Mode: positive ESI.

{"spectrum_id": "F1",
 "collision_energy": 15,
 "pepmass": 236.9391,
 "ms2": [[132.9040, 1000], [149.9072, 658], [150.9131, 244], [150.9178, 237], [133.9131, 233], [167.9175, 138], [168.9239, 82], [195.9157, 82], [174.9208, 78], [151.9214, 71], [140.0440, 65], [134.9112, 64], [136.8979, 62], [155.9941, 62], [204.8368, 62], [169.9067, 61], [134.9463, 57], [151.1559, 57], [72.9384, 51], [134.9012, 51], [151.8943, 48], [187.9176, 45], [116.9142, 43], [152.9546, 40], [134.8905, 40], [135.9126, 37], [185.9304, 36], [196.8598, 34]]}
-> Likely inorganic or metal-containing ion. A better scan would help confirm this. Eluted at 852 s.

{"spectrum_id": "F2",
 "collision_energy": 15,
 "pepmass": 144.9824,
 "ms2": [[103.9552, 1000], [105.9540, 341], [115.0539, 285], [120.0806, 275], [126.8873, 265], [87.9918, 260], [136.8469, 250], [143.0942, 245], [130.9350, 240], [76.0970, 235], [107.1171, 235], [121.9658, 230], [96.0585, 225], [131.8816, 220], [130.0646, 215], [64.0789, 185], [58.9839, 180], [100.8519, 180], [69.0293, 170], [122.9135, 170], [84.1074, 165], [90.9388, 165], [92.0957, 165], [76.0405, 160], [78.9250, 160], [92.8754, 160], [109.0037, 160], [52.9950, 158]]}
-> Likely inorganic or metal-containing ion. A better scan would help confirm this. Eluted at 801 s.

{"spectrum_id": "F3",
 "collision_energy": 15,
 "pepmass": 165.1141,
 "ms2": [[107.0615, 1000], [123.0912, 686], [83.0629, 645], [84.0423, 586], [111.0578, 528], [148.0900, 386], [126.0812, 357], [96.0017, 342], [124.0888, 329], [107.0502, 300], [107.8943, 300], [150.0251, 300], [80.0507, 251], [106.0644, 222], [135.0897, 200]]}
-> Ion formula probably C8H13N4+. The call may need more than this one scan. Eluted at 791 s.

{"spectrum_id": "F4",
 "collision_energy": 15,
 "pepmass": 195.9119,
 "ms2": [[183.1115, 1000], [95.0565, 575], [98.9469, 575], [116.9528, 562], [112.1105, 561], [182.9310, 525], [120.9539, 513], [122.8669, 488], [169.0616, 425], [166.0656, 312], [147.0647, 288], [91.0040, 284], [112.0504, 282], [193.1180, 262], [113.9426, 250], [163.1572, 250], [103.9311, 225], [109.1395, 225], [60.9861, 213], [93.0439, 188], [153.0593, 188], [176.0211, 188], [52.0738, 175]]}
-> Unknown. Eluted at 881 s.

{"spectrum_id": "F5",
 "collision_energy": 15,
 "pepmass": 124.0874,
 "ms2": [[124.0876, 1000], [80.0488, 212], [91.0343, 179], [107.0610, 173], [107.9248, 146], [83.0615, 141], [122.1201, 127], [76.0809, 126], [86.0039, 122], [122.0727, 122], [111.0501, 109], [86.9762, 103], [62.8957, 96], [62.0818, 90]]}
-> Ion formula probably C6H10N3+. A better scan would help confirm this. Eluted at 789 s.

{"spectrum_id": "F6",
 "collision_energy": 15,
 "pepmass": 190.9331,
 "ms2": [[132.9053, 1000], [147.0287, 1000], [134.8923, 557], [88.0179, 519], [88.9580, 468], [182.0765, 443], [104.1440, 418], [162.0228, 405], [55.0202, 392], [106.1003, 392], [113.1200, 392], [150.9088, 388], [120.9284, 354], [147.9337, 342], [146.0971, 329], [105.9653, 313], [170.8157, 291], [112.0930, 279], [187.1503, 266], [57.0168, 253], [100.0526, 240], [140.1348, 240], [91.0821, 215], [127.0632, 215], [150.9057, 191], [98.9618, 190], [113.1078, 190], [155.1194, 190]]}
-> No confident match or formula. Eluted at 830 s.

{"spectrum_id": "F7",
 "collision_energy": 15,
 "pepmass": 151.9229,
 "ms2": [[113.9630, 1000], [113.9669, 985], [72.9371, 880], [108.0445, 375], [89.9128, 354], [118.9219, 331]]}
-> Likely inorganic or metal-containing ion. A better scan would help confirm this. Eluted at 857 s.

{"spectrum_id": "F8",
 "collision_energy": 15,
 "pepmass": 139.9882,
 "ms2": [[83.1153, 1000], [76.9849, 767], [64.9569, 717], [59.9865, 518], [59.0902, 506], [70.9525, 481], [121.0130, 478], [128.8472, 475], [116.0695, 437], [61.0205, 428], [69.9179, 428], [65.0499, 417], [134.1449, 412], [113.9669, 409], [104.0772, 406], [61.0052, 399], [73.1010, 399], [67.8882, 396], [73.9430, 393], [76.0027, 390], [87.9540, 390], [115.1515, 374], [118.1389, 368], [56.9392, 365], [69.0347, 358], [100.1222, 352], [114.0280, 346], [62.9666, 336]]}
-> Losses from the precursor: C2H5NO2 to 64.9569. Eluted at 810 s.

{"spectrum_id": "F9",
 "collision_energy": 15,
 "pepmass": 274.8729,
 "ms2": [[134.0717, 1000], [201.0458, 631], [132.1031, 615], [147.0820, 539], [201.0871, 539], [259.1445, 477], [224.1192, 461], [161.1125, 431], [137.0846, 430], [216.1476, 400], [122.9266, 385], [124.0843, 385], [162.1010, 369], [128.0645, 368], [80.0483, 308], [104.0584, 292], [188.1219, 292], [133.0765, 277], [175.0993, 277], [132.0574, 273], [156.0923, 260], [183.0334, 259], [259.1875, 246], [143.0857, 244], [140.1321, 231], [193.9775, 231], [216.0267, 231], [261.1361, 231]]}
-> No annotation. Eluted at 800 s.

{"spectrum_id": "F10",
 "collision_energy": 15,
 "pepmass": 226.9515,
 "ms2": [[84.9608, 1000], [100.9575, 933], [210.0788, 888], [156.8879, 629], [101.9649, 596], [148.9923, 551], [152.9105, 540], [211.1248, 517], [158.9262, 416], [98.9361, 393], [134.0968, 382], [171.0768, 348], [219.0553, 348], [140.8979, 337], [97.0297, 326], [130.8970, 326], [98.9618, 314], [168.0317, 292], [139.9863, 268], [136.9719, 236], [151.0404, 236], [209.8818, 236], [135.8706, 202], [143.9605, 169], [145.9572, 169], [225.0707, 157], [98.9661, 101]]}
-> Unknown. Eluted at 808 s.

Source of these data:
Mass spectrometer: Waters SYNAPT G2-S
